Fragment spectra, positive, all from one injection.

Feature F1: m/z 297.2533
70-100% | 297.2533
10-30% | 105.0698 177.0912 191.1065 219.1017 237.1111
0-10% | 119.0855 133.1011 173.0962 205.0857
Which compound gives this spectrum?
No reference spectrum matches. No confident formula. Low-mass fragments fit 133.1011 C10H13+, 119.0855 C9H11+, 105.0698 C8H9+. Observed at 389 s.

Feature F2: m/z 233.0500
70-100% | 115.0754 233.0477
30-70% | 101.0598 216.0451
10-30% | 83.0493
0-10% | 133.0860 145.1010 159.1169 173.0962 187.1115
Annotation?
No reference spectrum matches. No confident formula. Observed at 390 s.

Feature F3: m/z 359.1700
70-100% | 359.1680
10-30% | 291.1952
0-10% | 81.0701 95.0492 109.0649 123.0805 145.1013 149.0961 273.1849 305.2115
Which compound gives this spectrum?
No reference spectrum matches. Ranked ion formulas (unconfirmed): C18H31O3S2+ (95% of fragment height). Low-mass fragments fit 149.0961 C10H13O+, 145.1013 C11H13+, 123.0805 C8H11O+, 109.0649 C7H9O+, 95.0492 C6H7O+, 81.0701 C6H9+. Observed at 394 s.

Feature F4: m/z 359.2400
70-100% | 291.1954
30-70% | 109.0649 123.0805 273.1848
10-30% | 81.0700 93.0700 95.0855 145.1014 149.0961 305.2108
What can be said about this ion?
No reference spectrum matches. No confident formula. Low-mass fragments fit 149.0961 C10H13O+, 145.1014 C11H13+, 123.0805 C8H11O+, 109.0649 C7H9O+, 95.0855 C7H11+, 93.0700 C7H9+, 81.0700 C6H9+. Observed at 394 s.

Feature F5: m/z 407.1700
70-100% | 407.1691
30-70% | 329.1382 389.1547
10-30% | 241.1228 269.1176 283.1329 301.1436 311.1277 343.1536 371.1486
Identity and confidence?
Likely formula C21H26O8 ([M+H]+, ion C21H27O8+). Estimated probability 0.83. Observed at 395 s.
Fragment ions: 407.1691 = C21H27O8+ precursor; 371.1486 = C21H23O6+ (2 H2O lost); 343.1536 = C20H23O5+ (CH2O2 + H2O lost); 329.1382 = C19H21O5+ (C2H6O3 lost); 311.1277 = C19H19O4+ (C2H8O4 lost); 301.1436 = C18H21O4+; 283.1329 = C18H19O3+; 269.1176 = C17H17O3+; 241.1228 = C16H17O2+

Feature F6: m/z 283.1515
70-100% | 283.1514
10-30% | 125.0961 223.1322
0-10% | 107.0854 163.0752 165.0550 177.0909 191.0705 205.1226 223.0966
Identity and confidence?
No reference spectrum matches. No confident formula. Low-mass fragments fit 125.0961 C8H13O+, 107.0854 C8H11+. Observed at 399 s.

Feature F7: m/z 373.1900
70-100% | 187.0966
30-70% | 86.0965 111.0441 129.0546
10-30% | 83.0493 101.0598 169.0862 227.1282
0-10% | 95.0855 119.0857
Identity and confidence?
The ion at 187.0966 would be the monomer if this is a proton-bound dimer. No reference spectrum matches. No confident formula. Low-mass fragments fit 169.0862 C9H13O3+, 129.0546 C6H9O3+, 119.0857 C9H11+, 111.0441 C6H7O2+, 101.0598 C5H9O2+, 95.0855 C7H11+, 86.0965 C5H12N+, 83.0493 C5H7O+. Often a marker: 86.0965 (leucine or isoleucine immonium); isomers are possible. Observed at 403 s.

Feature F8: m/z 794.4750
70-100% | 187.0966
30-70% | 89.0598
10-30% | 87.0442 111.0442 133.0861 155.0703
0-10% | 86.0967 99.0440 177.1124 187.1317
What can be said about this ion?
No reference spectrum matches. No confident formula. Low-mass fragments fit 155.0703 C8H11O3+, 133.0861 C6H13O3+, 111.0442 C6H7O2+, 99.0440 C5H7O2+, 89.0598 C4H9O2+, 87.0442 C4H7O2+. Often a marker: 133.0861 (polyethylene glycol unit), 89.0598 (polyethylene glycol unit); isomers are possible. Observed at 403 s.

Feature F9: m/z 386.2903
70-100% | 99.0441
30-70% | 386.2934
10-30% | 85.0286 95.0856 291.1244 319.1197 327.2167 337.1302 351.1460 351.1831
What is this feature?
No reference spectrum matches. Ranked ion formulas (unconfirmed): C21H40NO5+ (36% of fragment height). Precursor loses C3H9N to 327.2167. Low-mass fragments fit 99.0441 C5H7O2+, 95.0856 C7H11+, 85.0286 C4H5O2+. Observed at 411 s.

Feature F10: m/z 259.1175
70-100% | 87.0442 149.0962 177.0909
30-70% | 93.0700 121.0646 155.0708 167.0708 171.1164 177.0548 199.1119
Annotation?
Likely formula C12H18O6 ([M+H]+, ion C12H19O6+). Estimated probability 0.83. Observed at 412 s.
Fragment ions: 177.0909 = C11H13O2+ (CH6O4 lost); 177.0548 = C10H9O3+ (C2H10O3 lost); 167.0708 = C9H11O3+ (C3H8O3 lost); 155.0708 = C8H11O3+; 149.0962 = C10H13O+; 121.0646 = C8H9O+; 93.0700 = C7H9+; 87.0442 = C4H7O2+

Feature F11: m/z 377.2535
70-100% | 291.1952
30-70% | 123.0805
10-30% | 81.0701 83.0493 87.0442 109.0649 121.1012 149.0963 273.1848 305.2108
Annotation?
Likely formula C19H36O7 ([M+H]+, ion C19H37O7+). This scan alone may not settle the call. Estimated probability 0.91. Observed at 414 s.
Fragment ions: 305.2108 = C19H29O3+ (H8O4 lost); 291.1952 = C18H27O3+ (CH10O4 lost); 273.1848 = C18H25O2+; 149.0963 = C10H13O+; 123.0805 = C8H11O+; 121.1012 = C9H13+; 109.0649 = C7H9O+; 87.0442 = C4H7O2+; 83.0493 = C5H7O+; 81.0701 = C6H9+

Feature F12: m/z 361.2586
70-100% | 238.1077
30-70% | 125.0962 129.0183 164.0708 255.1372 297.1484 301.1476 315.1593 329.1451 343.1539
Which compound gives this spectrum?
Likely formula C19H36O6 ([M+H]+, ion C19H37O6+). Likely class: Fatty Acyls. This scan alone may not settle the call. Estimated probability 0.91. Observed at 414 s.
Fragment ions: 129.0183 = C5H5O4+; 125.0962 = C8H13O+

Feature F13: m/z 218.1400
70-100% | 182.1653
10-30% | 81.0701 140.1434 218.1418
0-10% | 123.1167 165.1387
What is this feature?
Likely formula C10H20ClN3 ([M+H]+, ion C10H21ClN3+). Estimated probability 0.77. Observed at 423 s.
Fragment ions: 218.1418 = C10H21ClN3+ precursor; 182.1653 = C10H20N3+ (HCl lost); 140.1434 = C9H18N+ (CH3ClN2 lost); 81.0701 = C6H9+

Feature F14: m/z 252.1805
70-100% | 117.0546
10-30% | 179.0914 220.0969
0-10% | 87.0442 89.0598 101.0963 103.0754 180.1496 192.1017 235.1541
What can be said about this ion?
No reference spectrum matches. Ranked ion formulas (unconfirmed): C11H26NO5+ (68% of fragment height). Assuming C11H26NO5+: assigned ions: 235.1541 C11H23O5+, 179.0914 C7H15O5+, 117.0546 C5H9O3+, 103.0754 C5H11O2+. Observed at 423 s.

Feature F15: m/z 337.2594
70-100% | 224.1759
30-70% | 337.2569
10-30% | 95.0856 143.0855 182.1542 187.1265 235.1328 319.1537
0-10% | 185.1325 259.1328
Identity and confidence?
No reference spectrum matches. No confident formula. Low-mass fragments fit 95.0856 C7H11+. Observed at 431 s.

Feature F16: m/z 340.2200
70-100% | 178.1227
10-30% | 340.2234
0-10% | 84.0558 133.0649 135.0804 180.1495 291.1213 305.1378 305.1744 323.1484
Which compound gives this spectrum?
Ion formula probably C19H31O5+. The selected precursor is its M+1 isotope peak. Observed at 432 s.

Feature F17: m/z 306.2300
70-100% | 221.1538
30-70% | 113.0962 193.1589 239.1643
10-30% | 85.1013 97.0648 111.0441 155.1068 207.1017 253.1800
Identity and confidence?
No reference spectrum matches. No confident formula. Low-mass fragments fit 113.0962 C7H13O+, 97.0648 C6H9O+, 85.1013 C6H13+. Observed at 437 s.

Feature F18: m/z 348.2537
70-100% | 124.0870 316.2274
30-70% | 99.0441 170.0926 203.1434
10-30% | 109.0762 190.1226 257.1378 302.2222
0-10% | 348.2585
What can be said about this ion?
Ion formula probably C21H34NO3+. Estimated probability 0.82. Observed at 441 s.
Fragment ions: 316.2274 = C20H30NO2+ (CH4O lost); 203.1434 = C14H19O+; 190.1226 = C12H16NO+; 99.0441 = C5H7O2+

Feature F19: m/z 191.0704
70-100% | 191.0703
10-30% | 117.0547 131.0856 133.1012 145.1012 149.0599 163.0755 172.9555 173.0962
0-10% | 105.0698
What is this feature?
The ion is C11H11O3+. Estimated probability 1.00. Observed at 441 s.
Fragment ions: 191.0703 = C11H11O3+ precursor; 163.0755 = C10H11O2+ (CO lost); 149.0599 = C9H9O2+ (C2H2O lost); 105.0698 = C8H9+ (C3H2O3 lost)

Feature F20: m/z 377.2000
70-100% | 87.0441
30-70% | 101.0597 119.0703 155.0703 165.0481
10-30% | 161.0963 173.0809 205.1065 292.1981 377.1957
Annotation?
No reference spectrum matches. No confident formula. Low-mass fragments fit 173.0809 C8H13O4+, 155.0703 C8H11O3+, 119.0703 C5H11O3+, 101.0597 C5H9O2+, 87.0441 C4H7O2+. Observed at 448 s.

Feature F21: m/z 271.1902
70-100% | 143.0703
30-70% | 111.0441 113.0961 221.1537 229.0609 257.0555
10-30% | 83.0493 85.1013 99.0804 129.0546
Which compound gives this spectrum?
Likely formula C15H26O4 ([M+H]+, ion C15H27O4+). Estimated probability 0.86. Observed at 455 s.
Fragment ions: 221.1537 = C14H21O2+ (CH6O2 lost); 143.0703 = C7H11O3+; 129.0546 = C6H9O3+; 113.0961 = C7H13O+; 111.0441 = C6H7O2+; 99.0804 = C6H11O+; 85.1013 = C6H13+; 83.0493 = C5H7O+

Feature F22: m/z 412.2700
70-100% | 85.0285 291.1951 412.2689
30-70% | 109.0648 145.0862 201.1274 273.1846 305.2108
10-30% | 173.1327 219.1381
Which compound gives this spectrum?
Ion formula probably C22H38NO6+. Estimated probability 0.56. Observed at 467 s.
Fragment ions: 412.2689 = C22H38NO6+ precursor; 305.2108 = C19H29O3+; 291.1951 = C18H27O3+; 219.1381 = C14H19O2+; 201.1274 = C14H17O+; 173.1327 = C13H17+; 145.0862 = C7H13O3+; 109.0648 = C7H9O+; 85.0285 = C4H5O2+

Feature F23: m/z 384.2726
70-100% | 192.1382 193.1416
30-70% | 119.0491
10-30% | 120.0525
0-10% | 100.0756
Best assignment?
Ion formula probably C24H35N2O2+. The selected precursor is its M+1 isotope peak. Estimated probability 0.74. Observed at 468 s.

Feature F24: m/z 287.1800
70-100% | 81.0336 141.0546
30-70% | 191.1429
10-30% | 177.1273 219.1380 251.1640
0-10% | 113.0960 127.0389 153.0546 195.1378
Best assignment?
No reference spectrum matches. No confident formula. Low-mass fragments fit 113.0960 C7H13O+, 81.0336 C5H5O+. Observed at 468 s.

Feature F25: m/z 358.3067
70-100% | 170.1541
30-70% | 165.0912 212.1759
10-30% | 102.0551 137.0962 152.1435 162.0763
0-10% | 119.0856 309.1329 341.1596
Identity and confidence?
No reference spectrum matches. Ranked ion formulas (unconfirmed): C19H40N3O3+ (64% of fragment height). Low-mass fragments fit 170.1541 C10H20NO+, 152.1435 C10H18N+, 137.0962 C9H13O+, 119.0856 C9H11+, 102.0551 C4H8NO2+. Observed at 472 s.

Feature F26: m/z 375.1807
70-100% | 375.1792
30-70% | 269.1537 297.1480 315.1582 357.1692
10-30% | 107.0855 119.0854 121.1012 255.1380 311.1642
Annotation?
Likely formula C21H26O6 ([M+H]+, ion C21H27O6+). Estimated probability 0.84. Observed at 473 s.
Fragment ions: 375.1792 = C21H27O6+ precursor; 357.1692 = C21H25O5+ (H2O lost); 311.1642 = C20H23O3+ (CH2O2 + H2O lost); 297.1480 = C19H21O3+ (C2H6O3 lost); 269.1537 = C18H21O2+; 255.1380 = C17H19O2+; 121.1012 = C9H13+; 119.0854 = C9H11+; 107.0855 = C8H11+

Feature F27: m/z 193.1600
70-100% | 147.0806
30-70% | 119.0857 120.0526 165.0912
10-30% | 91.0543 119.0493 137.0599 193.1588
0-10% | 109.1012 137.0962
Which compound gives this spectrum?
Ion formula probably C13H21O+. Much of the strong signal is not assigned to this ion. Observed at 481 s.

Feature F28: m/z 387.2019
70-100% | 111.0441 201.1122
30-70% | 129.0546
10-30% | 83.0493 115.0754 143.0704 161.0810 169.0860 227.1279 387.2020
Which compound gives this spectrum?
Ion formula probably C19H31O8+. Estimated probability 0.85. Observed at 484 s.
Fragment ions: 387.2020 = C19H31O8+ precursor; 227.1279 = C12H19O4+; 201.1122 = C10H17O4+; 169.0860 = C9H13O3+; 161.0810 = C7H13O4+; 143.0704 = C7H11O3+; 129.0546 = C6H9O3+; 115.0754 = C6H11O2+; 111.0441 = C6H7O2+; 83.0493 = C5H7O+

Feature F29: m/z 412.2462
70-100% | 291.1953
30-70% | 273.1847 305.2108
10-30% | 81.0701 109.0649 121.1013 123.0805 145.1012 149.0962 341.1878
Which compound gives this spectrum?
Ion formula probably C19H39ClNO6+. Estimated probability 0.88. Observed at 487 s.
Fragment ions: 341.1878 = C19H30ClO3+ (H9NO3 lost); 149.0962 = C10H13O+; 145.1012 = C11H13+; 123.0805 = C8H11O+; 121.1013 = C9H13+; 109.0649 = C7H9O+; 81.0701 = C6H9+

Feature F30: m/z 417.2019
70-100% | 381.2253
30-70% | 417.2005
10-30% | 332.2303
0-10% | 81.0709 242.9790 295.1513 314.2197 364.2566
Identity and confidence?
Likely formula C19H35ClO6 ([M+Na]+, ion C19H35ClNaO6+). This ion alone may not settle the call. Estimated probability 0.82. Observed at 488 s.
Fragment ions: 417.2005 = C19H35ClNaO6+ precursor; 381.2253 = C19H34NaO6+ (HCl lost); 295.1513 = C14H24NaO5+

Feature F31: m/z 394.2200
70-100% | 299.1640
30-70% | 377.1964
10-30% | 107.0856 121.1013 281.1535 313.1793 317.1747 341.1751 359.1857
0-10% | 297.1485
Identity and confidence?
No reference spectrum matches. No confident formula. Low-mass fragments fit 121.1013 C9H13+, 107.0856 C8H11+. Observed at 490 s.

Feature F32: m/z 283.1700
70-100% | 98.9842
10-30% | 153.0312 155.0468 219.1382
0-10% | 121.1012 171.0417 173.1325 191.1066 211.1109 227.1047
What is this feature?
Ion formula probably C19H23O2+. May be an in-source fragment. Much of the strong signal is not assigned to this ion. Observed at 502 s.

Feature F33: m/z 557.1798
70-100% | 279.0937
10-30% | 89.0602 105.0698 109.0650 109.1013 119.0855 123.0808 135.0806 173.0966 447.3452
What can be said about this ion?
Ion formula probably C36H31O2P2+. This scan alone may not settle the call. Observed at 504 s.

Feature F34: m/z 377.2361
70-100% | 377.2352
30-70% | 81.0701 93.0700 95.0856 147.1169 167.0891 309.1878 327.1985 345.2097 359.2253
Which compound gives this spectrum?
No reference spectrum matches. Ranked ion formulas (unconfirmed): C19H37O5S+ (100% of fragment height). Precursor loses H2O to 359.2253, CH4O to 345.2097. Low-mass fragments fit 147.1169 C11H15+, 95.0856 C7H11+, 93.0700 C7H9+, 81.0701 C6H9+. Observed at 505 s.

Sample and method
Source given for the study: environmental samples
Acquired on: Q Exactive
Study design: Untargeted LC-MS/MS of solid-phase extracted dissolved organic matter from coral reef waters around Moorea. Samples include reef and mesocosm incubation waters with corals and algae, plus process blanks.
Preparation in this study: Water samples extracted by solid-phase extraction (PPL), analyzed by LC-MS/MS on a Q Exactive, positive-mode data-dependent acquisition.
Extract: solid-phase extraction (PPL)
Material: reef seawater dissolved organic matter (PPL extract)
Setting: coral reef, Moorea
Title: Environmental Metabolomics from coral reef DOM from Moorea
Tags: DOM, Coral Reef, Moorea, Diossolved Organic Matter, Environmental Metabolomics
